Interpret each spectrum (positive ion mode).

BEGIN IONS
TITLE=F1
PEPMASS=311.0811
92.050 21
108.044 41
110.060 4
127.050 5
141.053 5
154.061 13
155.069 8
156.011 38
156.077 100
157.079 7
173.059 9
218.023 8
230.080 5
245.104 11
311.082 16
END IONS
Likely Sulfadimethoxine, COc1cc(NS(=O)(=O)c2ccc(N)cc2)nc(OC)n1 (C12H14N4O4S, [M+H]+). Class: Benzene and substituted derivatives. Confidence 0.79. Retention time: 4.4 min.
Peaks:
  311.082 precursor
  245.104 C12H13N4O2+ (loss of H2O2S)
  218.023 C6H8N3O4S+ from *S(=O)(=O)Nc1cc(OC)nc(OC)n1
  156.077 C6H10N3O2+ from *Nc1cc(OC)nc(OC)n1
  156.011 C6H6NO2S+ from *S(=O)(=O)c1ccc(N)cc1
  155.069 C8H11O3+
  154.061 C6H8N3O2+ from *Nc1cc(OC)nc(OC)n1
  127.050 C5H7N2O2+
  110.060 C6H8NO+
  108.044 C6H6NO+
  92.050 C6H6N+ from *c1ccc(N)cc1
Candidates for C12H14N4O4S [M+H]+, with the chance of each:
  Sulfadimethoxine, COc1cc(NS(=O)(=O)c2ccc(N)cc2)nc(OC)n1 (79%)
  sulphamoprine, COc1cc(OC)nc(NS(=O)(=O)c2ccc(N)cc2)n1 (9%)
  Sulfadoxine, COc1ncnc(NS(=O)(=O)c2ccc(N)cc2)c1OC (5%)
  something else (7%)

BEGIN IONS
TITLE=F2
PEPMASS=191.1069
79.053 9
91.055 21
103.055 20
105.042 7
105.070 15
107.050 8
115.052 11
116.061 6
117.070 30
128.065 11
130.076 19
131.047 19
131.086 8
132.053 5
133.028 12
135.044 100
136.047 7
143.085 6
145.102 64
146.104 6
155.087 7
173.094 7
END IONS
Likely Butylphthalide, CCCCC1OC(=O)c2ccccc21 (C12H14O2, [M+H]+). Confidence 0.84. Retention time: 4.4 min.
Peaks:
  145.102 C11H13+ (loss of CH2O2)
  143.085 C11H11+ (loss of CH4O2)
  135.044 C8H7O2+ from *C1OC(=O)c2ccccc21
  133.028 C8H5O2+ from *C1OC(=O)c2ccccc21
  131.086 C10H11+ (loss of C2H4O2)
  117.070 C9H9+ (loss of C3H6O2)
  105.070 C8H9+ (loss of C4H6O2)
  103.055 C8H7+ (loss of C4H8O2)
  91.055 C7H7+ benzyl/tropylium
Candidates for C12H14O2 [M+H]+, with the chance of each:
  Butylphthalide, CCCCC1OC(=O)c2ccccc21 (84%)
  something else (16%)

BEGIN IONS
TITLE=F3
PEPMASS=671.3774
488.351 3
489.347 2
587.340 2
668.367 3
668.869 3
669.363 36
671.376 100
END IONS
Likely formula C36H56O10 ([M+Na]+, ion C36H56NaO10+). Retention time: 4.9 min.

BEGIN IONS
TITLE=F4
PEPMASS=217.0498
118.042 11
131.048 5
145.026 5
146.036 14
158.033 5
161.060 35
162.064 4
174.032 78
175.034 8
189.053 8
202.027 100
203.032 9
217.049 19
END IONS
Likely Bergapten, COc1c2ccoc2cc2oc(=O)ccc12 or a close isomer (C12H8O4, [M+H]+). Class: Coumarins and derivatives. Confidence 0.73. Retention time: 4.9 min.
Peaks:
  217.049 precursor
  202.027 C11H6O4+•
  174.032 C10H6O3+•
  161.060 C10H9O2+ (loss of C2O2)
  146.036 C9H6O2+•
  118.042 C8H6O+•
Candidates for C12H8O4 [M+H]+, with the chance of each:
  Bergapten, COc1c2ccoc2cc2oc(=O)ccc12 (45%)
  methoxsalen, COc1c2occc2cc2ccc(=O)oc12 (6%)
  4-methoxyfuro[2,3-f]chromen-7-one, COc1cc2oc(=O)ccc2c2occc12 (6%)
  something else (43%)

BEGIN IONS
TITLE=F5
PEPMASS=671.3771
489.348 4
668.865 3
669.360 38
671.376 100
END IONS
Composition C36H56NaO10+; not identified further. Retention time: 5.0 min.

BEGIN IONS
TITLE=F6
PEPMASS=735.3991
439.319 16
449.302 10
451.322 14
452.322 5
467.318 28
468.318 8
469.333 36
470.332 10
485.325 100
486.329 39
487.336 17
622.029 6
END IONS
Likely formula C39H58O13 ([M+H]+, ion C39H59O13+). A better scan would help confirm this. Confidence 0.83. Retention time: 5.1 min.
Peaks:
  485.325 C30H45O5+
  469.333 C30H45O4+
  467.318 C30H43O4+
  451.322 C30H43O3+
  439.319 C29H43O3+
Candidates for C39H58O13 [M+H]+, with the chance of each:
  CC1(C(=O)O)CCC2(C)CCC3(C)C(=CC(=O)C4C5(C)CCC(OC6OC(COC(=O)CC(=O)O)C(O)C(O)C6O)C(C)(CO)C5CCC43C)C2C1 (in silico) (11%)
  something else (89%)

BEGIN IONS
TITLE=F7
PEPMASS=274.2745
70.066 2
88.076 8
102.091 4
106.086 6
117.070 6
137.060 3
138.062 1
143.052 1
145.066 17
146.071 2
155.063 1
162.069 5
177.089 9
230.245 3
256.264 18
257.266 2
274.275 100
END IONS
Composition C16H36NO2+; not identified further. A better scan would help confirm this. Retention time: 5.8 min.

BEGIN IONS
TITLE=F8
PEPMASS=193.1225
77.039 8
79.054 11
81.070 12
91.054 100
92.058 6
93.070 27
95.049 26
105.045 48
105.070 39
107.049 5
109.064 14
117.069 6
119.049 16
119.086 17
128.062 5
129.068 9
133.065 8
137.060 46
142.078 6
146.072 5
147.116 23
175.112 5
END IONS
Tentatively Senkyunolide A, CCCCC1OC(=O)C2=C1CCC=C2 (C12H16O2, [M+H]+). Confidence 0.57. Retention time: 5.9 min.
Peaks:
  175.112 C12H15O+ (loss of H2O)
  147.116 C11H15+ (loss of CH2O2)
  137.060 C8H9O2+ (loss of C4H8)
  133.065 C9H9O+ (loss of C3H8O)
  119.086 C9H11+ (loss of C3H6O2)
  119.049 C8H7O+ (loss of C4H10O)
  117.069 C9H9+ (loss of C3H8O2)
  109.064 C7H9O+ (loss of C5H8O)
  107.049 C7H7O+ (loss of C5H10O)
  105.070 C8H9+ (loss of C4H8O2)
  95.049 C6H7O+ (loss of C6H10O)
  93.070 C7H9+
  91.054 C7H7+
  81.070 C6H9+
  79.054 C6H7+
  77.039 C6H5+
Candidates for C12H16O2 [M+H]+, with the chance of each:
  Senkyunolide A, CCCCC1OC(=O)C2=C1CCC=C2 (57%)
  3-butan-2-yl-4,5-dihydro-3H-2-benzofuran-1-one, CCC(C)C1OC(=O)C2=C1CCC=C2 (5%)
  something else (38%)

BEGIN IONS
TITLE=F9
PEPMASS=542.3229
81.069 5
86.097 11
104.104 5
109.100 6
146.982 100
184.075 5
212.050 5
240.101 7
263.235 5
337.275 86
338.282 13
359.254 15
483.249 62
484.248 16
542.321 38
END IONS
Likely formula C26H50NO7P ([M+Na]+, ion C26H50NNaO7P+). Class: Glycerophospholipids. Confidence 1.00. Retention time: 6.7 min.
Peaks:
  542.321 precursor
  483.249 C23H41NaO7P+ (loss of C3H9N)
  337.275 C21H37O3+
  263.235 C16H32NaO+
  184.075 C12H10NO+
  146.982 C2H5NaO4P+
  86.097 C5H12N+

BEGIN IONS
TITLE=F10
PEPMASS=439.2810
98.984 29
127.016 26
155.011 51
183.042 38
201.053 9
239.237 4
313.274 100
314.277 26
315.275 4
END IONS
[M+H]+ of C21H43O7P; a weak lead is CCCCCCCCCCCCCCCC(=O)OCC(O)COP(=O)(O)OCC or something close to it. Class: Glycerophospholipids. Confidence 0.69. Retention time: 7.9 min.
Peaks:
  313.274 C19H37O3+
  239.237 C16H31O+
  201.053 C5H14O6P+
  183.042 C5H12O5P+
  155.011 C3H8O5P+
  127.016 C2H8O4P+
  98.984 H4O4P+
Candidates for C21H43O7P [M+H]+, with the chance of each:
  CCCCCCCCCCCCCCCC(=O)OCC(O)COP(=O)(O)OCC (69%)
  CCCCCCCCCCCCCCCC(=O)OCC(O)COP(=O)(OC)OC (7%)
  something else (24%)

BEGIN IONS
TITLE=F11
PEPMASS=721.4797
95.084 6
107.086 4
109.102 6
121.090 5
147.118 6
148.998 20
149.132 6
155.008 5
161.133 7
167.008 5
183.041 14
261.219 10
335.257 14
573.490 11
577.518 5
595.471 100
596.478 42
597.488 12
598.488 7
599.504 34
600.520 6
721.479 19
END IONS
[M+Na]+ of C39H71O8P; a weak lead is CCC=CCC=CCC=CCCCCCCCC(=O)OC(COC(=O)CCCCCCCCCCCCCCC)COP(=O)(O)OCC or something close to it. Class: Glycerophospholipids. This ion alone may not settle the call. Confidence 0.62. Retention time: 8.3 min.
Peaks:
  721.479 precursor
  599.504 C37H68NaO4+
  597.488 C37H66NaO4+
  573.490 C37H65O4+
  261.219 C16H30NaO+
  167.008 C2H9NaO5P+
  161.133 C12H17+
  149.132 C11H17+
  148.998 C2H7NaO4P+
  109.102 C8H13+
  107.086 C8H11+

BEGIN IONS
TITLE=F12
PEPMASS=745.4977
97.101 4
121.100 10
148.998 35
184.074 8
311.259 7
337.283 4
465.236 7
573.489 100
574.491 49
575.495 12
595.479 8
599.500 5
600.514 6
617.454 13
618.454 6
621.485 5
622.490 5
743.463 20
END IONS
Likely formula C40H73O10P ([M+H]+, ion C40H74O10P+). Retention time: 8.3 min.

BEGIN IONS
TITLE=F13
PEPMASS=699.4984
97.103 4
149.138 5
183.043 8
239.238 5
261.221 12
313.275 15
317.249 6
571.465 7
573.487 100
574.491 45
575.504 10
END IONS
[M+H]+ of C39H71O8P; a weak lead is CCC=CCC=CCC=CCCCCCCCC(=O)OC(COC(=O)CCCCCCCCCCCCCCC)COP(=O)(O)OCC or something close to it. Class: Glycerophospholipids. Confidence 0.67. Retention time: 8.3 min.
Peaks:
  575.504 C37H67O4+
  573.487 C37H65O4+
  317.249 C21H33O2+
  313.275 C19H37O3+
  261.221 C18H29O+
  239.238 C16H31O+
  183.043 C12H7O2+
Candidates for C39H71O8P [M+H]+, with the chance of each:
  CCC=CCC=CCC=CCCCCCCCC(=O)OC(COC(=O)CCCCCCCCCCCCCCC)COP(=O)(O)OCC (67%)
  CCC=CCC=CCC=CCCCCCCCC(=O)OCC(COP(=O)(O)OCC)OC(=O)CCCCCCCCCCCCCCC (in silico) (4%)
  something else (29%)

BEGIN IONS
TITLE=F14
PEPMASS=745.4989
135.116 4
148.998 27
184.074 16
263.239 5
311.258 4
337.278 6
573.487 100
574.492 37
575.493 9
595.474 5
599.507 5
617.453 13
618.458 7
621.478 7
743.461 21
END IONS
Tentative composition C38H75NaO10P+. Retention time: 8.5 min.
Peaks:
  311.258 C19H35O3+
  184.074 C9H12O4+•
  148.998 C2H7NaO4P+
  135.116 C10H15+

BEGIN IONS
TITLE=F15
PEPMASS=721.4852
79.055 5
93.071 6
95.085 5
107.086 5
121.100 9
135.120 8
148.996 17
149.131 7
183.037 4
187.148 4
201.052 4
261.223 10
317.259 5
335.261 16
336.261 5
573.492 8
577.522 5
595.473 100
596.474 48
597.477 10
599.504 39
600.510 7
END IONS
Likely formula C41H69O8P ([M+H]+, ion C41H70O8P+). Confidence 0.80. Retention time: 8.5 min.
Peaks:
  599.504 C39H67O4+
  201.052 C5H14O6P+
  187.148 C14H19+
  121.100 C9H13+
  107.086 C8H11+
  95.085 C7H11+
  79.055 C6H7+
Candidates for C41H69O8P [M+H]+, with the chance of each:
  CCC=CCC=CCC=CCCCCCCCC(=O)OCC(COP(=O)(O)OCC)OC(=O)CCCCCCCC=CCC=CCC=CCC (17%)
  something else (83%)

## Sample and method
Source given for the study: food metagenome
Instrument: maXis
Study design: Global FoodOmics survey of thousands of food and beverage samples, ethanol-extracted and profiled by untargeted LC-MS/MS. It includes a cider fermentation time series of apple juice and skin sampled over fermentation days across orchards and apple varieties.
Run details: extract: ethanol-water; material: food; method: C18 reverse phase, positive ESI, maXis Impact HD
Study: GFOP - Food - Plate1-26;28
Keywords: Food, Global FoodOmics, GFOP, Beverage
Accession: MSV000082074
